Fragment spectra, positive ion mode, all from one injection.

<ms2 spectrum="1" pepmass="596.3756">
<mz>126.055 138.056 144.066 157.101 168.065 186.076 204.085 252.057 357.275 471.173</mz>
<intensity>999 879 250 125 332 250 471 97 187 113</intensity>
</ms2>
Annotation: [M+H]+ of C32H53NO9; a weak lead is CC(=O)NC1C(OC2CC3C4CCC(C(C)CCC(=O)O)C4(C)CCC3C3(C)CCC(O)CC23)OC(CO)C(O)C1O or something close to it. Likely class: Steroids and steroid derivatives. A better scan would help confirm this. Retention 407 s. CE 15.
Chance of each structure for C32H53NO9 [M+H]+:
  0.10 CC(=O)NC1C(OC2CC3C4CCC(C(C)CCC(=O)O)C4(C)CCC3C3(C)CCC(O)CC23)OC(CO)C(O)C1O
  0.07 CC(=O)NC1C(OC2CCC3(C)C(C2)CC(O)C2C3CCC3(C)C(C(C)CCC(=O)O)CCC23)OC(CO)C(O)C1O
  0.05 CC(=O)NC1C(OC2CC3CC(O)CCC3(C)C3CCC4(C)C(C(C)CCC(=O)O)CCC4C23)OC(CO)C(O)C1O
  0.05 CC(=O)NC1C(OC2CCC3(C)C(CCC4C3CC(O)C3(C)C(C(C)CCC(=O)O)CCC43)C2)OC(CO)C(O)C1O
  0.03 CC(=O)NC1C(OC2CCC3(C)C(C2)C(O)CC2C4CCC(C(C)CCC(=O)O)C4(C)CCC23)OC(CO)C(O)C1O
  0.70 none of these
Peak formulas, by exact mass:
  126.055 C6H8NO2+
  138.056 C7H8NO2+
  144.066 C6H10NO3+
  157.101 C12H13+
  168.065 C8H10NO3+
  186.076 C8H12NO4+
  204.085 C8H14NO5+

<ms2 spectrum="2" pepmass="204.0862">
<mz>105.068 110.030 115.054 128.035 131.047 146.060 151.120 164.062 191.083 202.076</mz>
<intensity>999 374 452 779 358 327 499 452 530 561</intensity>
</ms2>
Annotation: The ion is C8H14NO5+. A better scan would help confirm this. Much of the strong signal is not assigned to this ion. Retention 407 s. CE 15.

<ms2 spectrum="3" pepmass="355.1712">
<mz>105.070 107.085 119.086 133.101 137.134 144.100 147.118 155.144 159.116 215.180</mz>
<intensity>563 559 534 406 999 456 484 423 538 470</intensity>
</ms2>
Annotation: Likely formula C16H28O7 ([M+Na]+, ion C16H28NaO7+). A better scan would help confirm this. Retention 411 s. CE 15.
Chance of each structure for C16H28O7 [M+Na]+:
  0.23 CC1CCC(C(C)C)C(OC2OC(C(=O)O)C(O)C(O)C2O)C1
  0.77 none of these
Peak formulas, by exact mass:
  105.070 C8H9+
  107.085 C8H11+
  119.086 C9H11+
  133.101 C10H13+
  137.134 C10H17+
  147.118 C11H15+
  155.144 C10H19O+
  159.116 C12H15+

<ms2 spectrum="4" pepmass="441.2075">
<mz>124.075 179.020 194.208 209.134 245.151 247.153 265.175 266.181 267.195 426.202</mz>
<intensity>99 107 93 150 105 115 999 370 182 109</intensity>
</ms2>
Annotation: Likely formula C20H34O9 ([M+Na]+, ion C20H34NaO9+). A better scan would help confirm this. Retention 415 s. CE 15.
Peak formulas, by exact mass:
  179.020 C5H7O7+
  209.134 C16H17+
  245.151 C14H22NaO2+
  247.153 C12H23O5+
  265.175 C14H26NaO3+

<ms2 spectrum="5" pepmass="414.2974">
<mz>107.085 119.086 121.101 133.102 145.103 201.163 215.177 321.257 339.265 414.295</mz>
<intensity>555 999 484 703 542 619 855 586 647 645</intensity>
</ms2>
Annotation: Losses from the precursor: C2H5NO2 to 339.265. Small ions: 133.102 C10H13+, 119.086 C9H11+. Retention 417 s. CE 15.

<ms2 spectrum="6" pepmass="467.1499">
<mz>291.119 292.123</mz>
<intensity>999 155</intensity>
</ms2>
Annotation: Best ion formula, uncertain: C20H28NaO11+. Retention 418 s. CE 15.
Peak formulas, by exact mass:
  291.119 C14H20NaO5+

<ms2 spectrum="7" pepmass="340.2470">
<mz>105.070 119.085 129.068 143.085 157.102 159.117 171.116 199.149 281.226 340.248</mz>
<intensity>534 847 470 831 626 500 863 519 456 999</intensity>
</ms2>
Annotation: Best ion formula, uncertain: C19H34NO4+. A better scan would help confirm this. Retention 422 s. CE 15.
Peak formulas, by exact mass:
  105.070 C8H9+
  119.085 C9H11+
  143.085 C11H11+
  157.102 C12H13+
  159.117 C12H15+
  171.116 C13H15+
  340.248 precursor

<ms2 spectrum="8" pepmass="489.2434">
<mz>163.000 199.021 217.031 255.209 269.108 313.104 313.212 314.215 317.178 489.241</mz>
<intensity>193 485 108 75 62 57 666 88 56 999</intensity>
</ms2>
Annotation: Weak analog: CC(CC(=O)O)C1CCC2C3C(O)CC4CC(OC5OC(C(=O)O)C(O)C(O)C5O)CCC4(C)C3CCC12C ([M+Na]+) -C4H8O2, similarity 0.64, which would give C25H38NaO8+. Losses from the precursor: C6H8O6 to 313.212. Retention 423 s. CE 15.

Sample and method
Acquired on: Waters SYNAPT G2-S
